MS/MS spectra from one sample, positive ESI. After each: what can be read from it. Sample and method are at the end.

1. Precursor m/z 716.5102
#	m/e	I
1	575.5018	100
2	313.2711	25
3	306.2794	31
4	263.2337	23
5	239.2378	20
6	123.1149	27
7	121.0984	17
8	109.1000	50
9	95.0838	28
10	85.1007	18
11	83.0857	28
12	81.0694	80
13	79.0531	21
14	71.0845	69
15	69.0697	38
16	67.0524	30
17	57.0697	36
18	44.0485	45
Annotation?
Small ions: 85.1007 C6H13+, 83.0857 C6H11+, 81.0694 C6H9+, 71.0845 C5H11+, 69.0697 C5H9+, 57.0697 C4H9+, 44.0485 C2H6N+. Formula: undetermined. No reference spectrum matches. Elutes at 10.3 min.

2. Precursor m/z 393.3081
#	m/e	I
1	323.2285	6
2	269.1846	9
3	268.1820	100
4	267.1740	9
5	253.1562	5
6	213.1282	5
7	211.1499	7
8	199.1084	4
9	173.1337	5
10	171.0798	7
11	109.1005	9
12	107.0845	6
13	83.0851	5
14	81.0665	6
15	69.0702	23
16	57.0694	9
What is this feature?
Small ions: 109.1005 C8H13+, 83.0851 C6H11+, 69.0702 C5H9+, 57.0694 C4H9+. Formula: undetermined. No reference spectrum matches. Elutes at 10.4 min.

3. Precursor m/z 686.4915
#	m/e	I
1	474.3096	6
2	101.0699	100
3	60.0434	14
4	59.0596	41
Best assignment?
Small ions: 101.0699 C4H9N2O+, 60.0434 C2H6NO+, 59.0596 C2H7N2+. Formula: undetermined. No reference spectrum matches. Elutes at 10.7 min.

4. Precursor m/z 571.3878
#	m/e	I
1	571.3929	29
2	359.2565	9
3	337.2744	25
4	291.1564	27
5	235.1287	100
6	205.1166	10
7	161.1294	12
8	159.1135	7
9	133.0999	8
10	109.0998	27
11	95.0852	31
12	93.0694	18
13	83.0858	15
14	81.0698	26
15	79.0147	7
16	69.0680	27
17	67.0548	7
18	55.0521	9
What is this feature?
Small ions: 95.0852 C7H11+, 93.0694 C7H9+, 83.0858 C6H11+, 81.0698 C6H9+, 67.0548 C5H7+. Formula: undetermined. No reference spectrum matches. Elutes at 11.0 min.

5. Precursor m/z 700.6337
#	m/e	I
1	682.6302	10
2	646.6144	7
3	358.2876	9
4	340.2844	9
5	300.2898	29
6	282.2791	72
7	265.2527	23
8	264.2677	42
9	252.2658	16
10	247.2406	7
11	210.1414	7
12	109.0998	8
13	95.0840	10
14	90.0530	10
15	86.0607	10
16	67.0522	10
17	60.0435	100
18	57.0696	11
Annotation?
Small ions: 86.0607 C4H8NO+, 60.0435 C2H6NO+, 57.0696 C4H9+. Formula: undetermined. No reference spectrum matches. Elutes at 11.0 min.

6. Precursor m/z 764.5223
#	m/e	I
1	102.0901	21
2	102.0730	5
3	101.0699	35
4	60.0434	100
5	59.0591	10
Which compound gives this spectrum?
Small ions: 101.0699 C4H9N2O+, 60.0434 C2H6NO+. Formula: undetermined. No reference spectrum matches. Elutes at 11.1 min.

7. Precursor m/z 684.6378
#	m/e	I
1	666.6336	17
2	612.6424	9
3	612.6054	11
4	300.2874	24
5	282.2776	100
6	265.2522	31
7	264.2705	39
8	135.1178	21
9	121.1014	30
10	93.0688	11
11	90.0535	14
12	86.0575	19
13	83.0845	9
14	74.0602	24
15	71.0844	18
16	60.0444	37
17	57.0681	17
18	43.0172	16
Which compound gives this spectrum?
Small ions: 121.1014 C9H13+, 83.0845 C6H11+, 74.0602 C3H8NO+, 71.0844 C5H11+, 60.0444 C2H6NO+, 43.0172 C2H3O+. Formula: undetermined. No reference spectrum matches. Elutes at 11.2 min.

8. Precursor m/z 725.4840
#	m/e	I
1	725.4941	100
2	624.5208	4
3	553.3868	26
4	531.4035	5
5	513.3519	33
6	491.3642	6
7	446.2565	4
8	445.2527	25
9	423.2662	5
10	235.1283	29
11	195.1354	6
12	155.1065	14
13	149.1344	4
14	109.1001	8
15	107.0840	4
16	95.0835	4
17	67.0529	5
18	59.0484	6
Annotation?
Small ions: 59.0484 C3H7O+. Formula: undetermined. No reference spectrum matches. Elutes at 12.2 min.

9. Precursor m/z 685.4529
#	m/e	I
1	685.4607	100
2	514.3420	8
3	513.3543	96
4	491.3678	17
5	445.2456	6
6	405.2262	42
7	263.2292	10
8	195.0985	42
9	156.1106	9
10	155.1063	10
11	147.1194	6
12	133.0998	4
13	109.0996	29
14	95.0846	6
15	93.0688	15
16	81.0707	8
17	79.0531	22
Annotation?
Small ions: 95.0846 C7H11+, 81.0707 C6H9+. Formula: undetermined. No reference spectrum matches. Elutes at 12.3 min.

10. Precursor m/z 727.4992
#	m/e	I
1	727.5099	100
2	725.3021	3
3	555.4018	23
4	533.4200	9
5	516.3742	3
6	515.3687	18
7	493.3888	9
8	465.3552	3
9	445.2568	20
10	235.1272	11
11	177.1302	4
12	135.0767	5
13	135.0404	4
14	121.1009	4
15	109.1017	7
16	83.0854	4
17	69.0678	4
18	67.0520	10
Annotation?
Small ions: 121.1009 C9H13+, 109.1017 C8H13+, 83.0854 C6H11+. Formula: undetermined. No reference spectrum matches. Elutes at 12.6 min.

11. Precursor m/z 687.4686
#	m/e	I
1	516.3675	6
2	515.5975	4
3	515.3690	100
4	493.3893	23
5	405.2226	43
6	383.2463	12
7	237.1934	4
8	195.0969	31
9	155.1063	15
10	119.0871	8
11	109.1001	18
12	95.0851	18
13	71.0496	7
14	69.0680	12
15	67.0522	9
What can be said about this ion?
Small ions: 95.0851 C7H11+, 71.0496 C4H7O+. Formula: undetermined. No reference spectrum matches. Elutes at 12.9 min.

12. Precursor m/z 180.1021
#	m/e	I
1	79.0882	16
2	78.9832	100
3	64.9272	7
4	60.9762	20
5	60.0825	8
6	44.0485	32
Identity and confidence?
Best ion formula, uncertain: C10H14NO2+. A better scan would help confirm this. Some main peaks are unassigned, so the spectrum may be mixed. Elutes at 13.4 min.

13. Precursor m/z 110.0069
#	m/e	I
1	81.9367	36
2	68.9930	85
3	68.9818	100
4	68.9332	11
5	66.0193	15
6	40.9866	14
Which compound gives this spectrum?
Reads as inorganic or metal-containing ion. A better scan would help confirm this. Elutes at 13.4 min.

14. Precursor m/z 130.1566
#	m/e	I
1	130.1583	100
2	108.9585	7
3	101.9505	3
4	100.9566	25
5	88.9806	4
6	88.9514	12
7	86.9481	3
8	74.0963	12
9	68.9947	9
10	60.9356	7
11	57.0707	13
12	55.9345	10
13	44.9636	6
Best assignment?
Formula: undetermined. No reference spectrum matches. Elutes at 13.4 min.

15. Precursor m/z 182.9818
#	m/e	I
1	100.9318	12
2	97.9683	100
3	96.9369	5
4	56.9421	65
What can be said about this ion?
Reads as inorganic or metal-containing ion. Elutes at 13.5 min.

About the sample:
Source: Penicillium atrosanguineum
Instrument: 6545 Q-TOF LC/MS
Preparation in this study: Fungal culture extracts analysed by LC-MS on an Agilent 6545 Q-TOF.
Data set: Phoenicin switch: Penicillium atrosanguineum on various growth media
